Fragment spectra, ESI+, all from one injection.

dict(spectrum_id="S1", parent_mz=445.2719, peakList=[(81.071, 24), (98.984, 323, "H4O4P+"), (116.992, 42), (119.049, 33), (147.042, 106, "C9H7O2+"), (155.009, 1000, "C3H8O5P+"), (156.014, 35), (183.040, 483, "C5H12O5P+"), (263.232, 27)])
Best ion formula, uncertain: C23H42O6P+. Another ion of the same compound would help confirm this. Elutes at 450 s.

dict(spectrum_id="S2", parent_mz=339.1588, peakList=[(81.070, 41, "C6H9+"), (95.085, 133, "C7H11+"), (131.049, 30), (137.132, 145, "C10H17+"), (147.043, 141, "C9H7O2+"), (157.028, 36), (159.044, 22), (175.038, 81, "C10H7O3+"), (185.023, 39), (201.017, 28), (202.024, 23), (203.033, 1000, "C11H7O4+"), (204.036, 98), (229.048, 23), (243.064, 50, "C14H11O4+ (loss of C7H12)")])
[M+H]+ of C21H22O4; probably 8-geranyloxypsoralen, CC(C)=CCCC(C)=CCOc1c2occc2cc2ccc(=O)oc12 or a near isomer. Elutes at 460 s.
Chance of each structure for C21H22O4 [M+H]+: 8-geranyloxypsoralen, CC(C)=CCCC(C)=CCOc1c2occc2cc2ccc(=O)oc12: 0.26 | CC1=C(COc2c3occc3cc3ccc(=O)oc23)CC(C)(C)CC1: 0.08 | something else: 0.66

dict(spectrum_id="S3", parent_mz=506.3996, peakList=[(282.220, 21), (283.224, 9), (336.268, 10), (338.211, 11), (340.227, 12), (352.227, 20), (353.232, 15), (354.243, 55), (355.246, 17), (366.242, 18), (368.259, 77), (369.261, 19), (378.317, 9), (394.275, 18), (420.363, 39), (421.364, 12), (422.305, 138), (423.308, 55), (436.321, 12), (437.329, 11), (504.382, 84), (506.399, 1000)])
Candidate ion formulas, none certain: C34H52NO2+ 0.68. If C34H52NO2+: main product ions: 436.321 C29H42NO2+, 422.305 C28H40NO2+, 420.363 C30H46N+, 394.275 C26H36NO2+, 378.317 C27H40N+, 368.259 C24H34NO2+, 366.242 C24H32NO2+, 354.243 C23H32NO2+, 352.227 C23H30NO2+, 340.227 C22H30NO2+, 338.211 C22H28NO2+, 336.268 C24H34N+, 282.220 C20H28N+. Elutes at 470 s.

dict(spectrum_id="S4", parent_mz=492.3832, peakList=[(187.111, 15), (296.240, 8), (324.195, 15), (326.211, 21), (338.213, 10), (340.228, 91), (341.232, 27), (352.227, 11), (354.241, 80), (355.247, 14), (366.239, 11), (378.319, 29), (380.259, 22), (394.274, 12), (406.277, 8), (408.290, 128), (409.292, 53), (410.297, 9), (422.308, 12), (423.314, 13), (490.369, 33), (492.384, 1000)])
Best ion formula, uncertain: C26H55NO5P+. Another ion of the same compound would help confirm this. Elutes at 473 s.

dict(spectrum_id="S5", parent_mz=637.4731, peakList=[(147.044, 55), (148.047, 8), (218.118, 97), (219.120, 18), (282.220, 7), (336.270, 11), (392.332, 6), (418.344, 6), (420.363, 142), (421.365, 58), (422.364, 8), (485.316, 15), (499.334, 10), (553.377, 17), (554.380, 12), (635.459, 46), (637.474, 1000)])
Candidate ion formulas, none certain: C43H61N2O2+ 0.10. Elutes at 473 s.

dict(spectrum_id="S6", parent_mz=464.3892, peakList=[(148.996, 22), (268.205, 26, "C19H26N+"), (272.199, 18, "C18H26NO+"), (282.222, 19, "C20H28N+"), (296.203, 16), (312.232, 109, "C21H30NO+"), (313.237, 25), (313.274, 21), (324.237, 24), (326.248, 132, "C22H32NO+"), (327.253, 32), (337.274, 22), (339.289, 55), (352.262, 36, "C24H34NO+"), (380.295, 225, "C26H38NO+ (loss of C6H12)"), (381.297, 68), (394.310, 19, "C27H40NO+ (loss of C5H10)"), (395.314, 19), (461.263, 51), (462.267, 26), (462.376, 45), (464.389, 1000, "C32H50NO+ precursor")])
Likely formula C32H49NO ([M+H]+, ion C32H50NO+). Elutes at 474 s.

dict(spectrum_id="S7", parent_mz=339.1590, peakList=[(131.048, 31), (147.043, 139, "C9H7O2+"), (159.043, 63, "C10H7O2+"), (175.038, 22), (203.033, 1000, "C11H7O4+ (*Oc1c2ccoc2cc2oc(=O)ccc12)"), (204.037, 104)])
Likely Bergamottin, CC(C)=CCCC(C)=CCOc1c2ccoc2cc2oc(=O)ccc12 (C21H22O4, [M+H]+). Elutes at 481 s.
Chance of each structure for C21H22O4 [M+H]+: Bergamottin, CC(C)=CCCC(C)=CCOc1c2ccoc2cc2oc(=O)ccc12: 0.72 | something else: 0.28

dict(spectrum_id="S8", parent_mz=453.2973, peakList=[(83.085, 39), (98.984, 158, "H4O4P+"), (127.014, 197, "C2H8O4P+"), (155.009, 533, "C3H8O5P+"), (183.042, 544), (184.042, 44), (201.053, 57), (327.289, 1000, "C20H39O3+"), (328.292, 230), (329.295, 63)])
Likely formula C22H45O7P ([M+H]+, ion C22H46O7P+). Class: Glycerophospholipids. Elutes at 488 s.
Chance of each structure for C22H45O7P [M+H]+: CCCCCCCCCCCCCCCCC(=O)OCC(O)COP(=O)(O)OCC (in silico): 0.17 | something else: 0.83

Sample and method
Source given for the study: food metagenome
Acquired on: maXis
Preparation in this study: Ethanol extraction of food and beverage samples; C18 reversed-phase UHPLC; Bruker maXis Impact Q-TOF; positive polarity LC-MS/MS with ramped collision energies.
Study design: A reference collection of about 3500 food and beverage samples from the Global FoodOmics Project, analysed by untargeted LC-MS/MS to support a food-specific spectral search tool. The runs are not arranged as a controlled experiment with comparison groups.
Extract: ethanol
Method: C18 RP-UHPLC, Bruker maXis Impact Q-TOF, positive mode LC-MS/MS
Material: food and beverage
Study: Global Foodomics dataset 3500
